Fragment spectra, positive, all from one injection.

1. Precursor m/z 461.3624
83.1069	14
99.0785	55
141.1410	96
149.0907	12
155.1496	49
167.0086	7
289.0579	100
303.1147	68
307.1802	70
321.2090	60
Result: Ion formula probably C29H49O4+. A better scan would help confirm this. Much of the strong signal is not assigned to this ion. Retention time: 16.0 min.

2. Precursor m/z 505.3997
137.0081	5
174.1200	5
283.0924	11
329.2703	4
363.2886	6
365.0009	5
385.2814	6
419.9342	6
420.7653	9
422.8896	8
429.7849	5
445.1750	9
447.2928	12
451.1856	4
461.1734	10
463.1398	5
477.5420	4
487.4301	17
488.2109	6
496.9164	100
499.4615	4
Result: Ion formula probably C30H53N2O4+. A better scan would help confirm this. Much of the strong signal is not assigned to this ion. Retention time: 16.1 min.

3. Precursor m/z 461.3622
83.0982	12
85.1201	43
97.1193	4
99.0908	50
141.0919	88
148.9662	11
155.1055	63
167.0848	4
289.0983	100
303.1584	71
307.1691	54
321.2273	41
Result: Ion formula probably C29H49O4+. A better scan would help confirm this. Much of the strong signal is not assigned to this ion. Retention time: 16.1 min.

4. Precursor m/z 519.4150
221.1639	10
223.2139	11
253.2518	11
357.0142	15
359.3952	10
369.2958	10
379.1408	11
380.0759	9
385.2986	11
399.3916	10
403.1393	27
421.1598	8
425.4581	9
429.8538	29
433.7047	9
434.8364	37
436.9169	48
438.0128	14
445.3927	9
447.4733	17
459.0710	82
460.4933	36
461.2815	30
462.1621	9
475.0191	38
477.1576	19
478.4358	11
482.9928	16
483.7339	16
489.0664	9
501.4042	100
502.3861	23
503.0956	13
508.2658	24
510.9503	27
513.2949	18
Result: Ion formula probably C31H55N2O4+. Much of the strong signal is not assigned to this ion. Retention time: 16.2 min.

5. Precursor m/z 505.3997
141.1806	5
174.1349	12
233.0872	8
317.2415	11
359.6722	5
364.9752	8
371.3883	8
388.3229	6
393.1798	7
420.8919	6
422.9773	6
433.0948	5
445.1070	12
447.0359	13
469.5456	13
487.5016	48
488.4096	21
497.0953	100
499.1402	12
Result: Ion formula probably C30H53N2O4+. A better scan would help confirm this. Much of the strong signal is not assigned to this ion. Retention time: 16.2 min.

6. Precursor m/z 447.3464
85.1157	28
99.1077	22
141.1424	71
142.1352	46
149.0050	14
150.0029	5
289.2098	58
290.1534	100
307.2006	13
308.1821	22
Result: Ion formula probably C28H47O4+. A better scan would help confirm this. Much of the strong signal is not assigned to this ion. Retention time: 16.2 min.

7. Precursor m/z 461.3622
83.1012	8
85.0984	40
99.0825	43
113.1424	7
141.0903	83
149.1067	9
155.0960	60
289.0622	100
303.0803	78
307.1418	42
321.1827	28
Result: Ion formula probably C29H49O4+. A better scan would help confirm this. Much of the strong signal is not assigned to this ion. Retention time: 16.3 min.

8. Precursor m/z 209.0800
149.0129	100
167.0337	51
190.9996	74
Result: Ion formula probably C11H13O4+. A better scan would help confirm this. Much of the strong signal is not assigned to this ion. Retention time: 16.3 min.

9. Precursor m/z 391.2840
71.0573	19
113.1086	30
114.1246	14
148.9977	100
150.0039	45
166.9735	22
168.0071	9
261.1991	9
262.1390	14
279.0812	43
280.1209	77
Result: Ion formula probably C24H39O4+. A better scan would help confirm this. Much of the strong signal is not assigned to this ion. Retention time: 16.3 min.

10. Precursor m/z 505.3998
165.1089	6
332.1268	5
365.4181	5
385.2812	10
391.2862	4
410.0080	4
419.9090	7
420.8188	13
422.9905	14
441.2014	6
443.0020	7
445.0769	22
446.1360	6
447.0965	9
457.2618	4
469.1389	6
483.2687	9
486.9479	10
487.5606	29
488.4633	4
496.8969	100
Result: Ion formula probably C30H53N2O4+. A better scan would help confirm this. Much of the strong signal is not assigned to this ion. Retention time: 16.4 min.

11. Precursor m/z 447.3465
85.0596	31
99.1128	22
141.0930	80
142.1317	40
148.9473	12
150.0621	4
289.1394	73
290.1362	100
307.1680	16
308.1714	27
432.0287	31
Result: Ion formula probably C28H47O4+. A better scan would help confirm this. Much of the strong signal is not assigned to this ion. Retention time: 16.4 min.

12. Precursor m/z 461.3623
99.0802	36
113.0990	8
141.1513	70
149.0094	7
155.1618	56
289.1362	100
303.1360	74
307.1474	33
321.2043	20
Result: Ion formula probably C29H49O4+. A better scan would help confirm this. Much of the strong signal is not assigned to this ion. Retention time: 16.4 min.

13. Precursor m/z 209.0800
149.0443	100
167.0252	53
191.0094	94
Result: Likely siloxane background ion. Retention time: 16.5 min.

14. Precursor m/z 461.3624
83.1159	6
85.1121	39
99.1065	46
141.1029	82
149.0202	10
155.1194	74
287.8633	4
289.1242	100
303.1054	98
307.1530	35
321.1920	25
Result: Ion formula probably C29H49O4+. A better scan would help confirm this. Much of the strong signal is not assigned to this ion. Retention time: 16.6 min.

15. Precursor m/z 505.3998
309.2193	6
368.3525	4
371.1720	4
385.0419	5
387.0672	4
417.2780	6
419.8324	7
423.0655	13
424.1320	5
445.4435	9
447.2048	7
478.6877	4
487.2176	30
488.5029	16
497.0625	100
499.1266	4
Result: Ion formula probably C30H53N2O4+. A better scan would help confirm this. Much of the strong signal is not assigned to this ion. Retention time: 16.7 min.

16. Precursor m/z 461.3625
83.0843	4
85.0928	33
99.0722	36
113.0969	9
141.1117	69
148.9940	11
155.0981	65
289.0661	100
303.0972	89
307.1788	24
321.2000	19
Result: Ion formula probably C29H49O4+. A better scan would help confirm this. Much of the strong signal is not assigned to this ion. Retention time: 16.7 min.

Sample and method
Instrument: LTQ Velos ETD
Method: LC-MS/MS lipidomics positive mode
Run type: blank
Title: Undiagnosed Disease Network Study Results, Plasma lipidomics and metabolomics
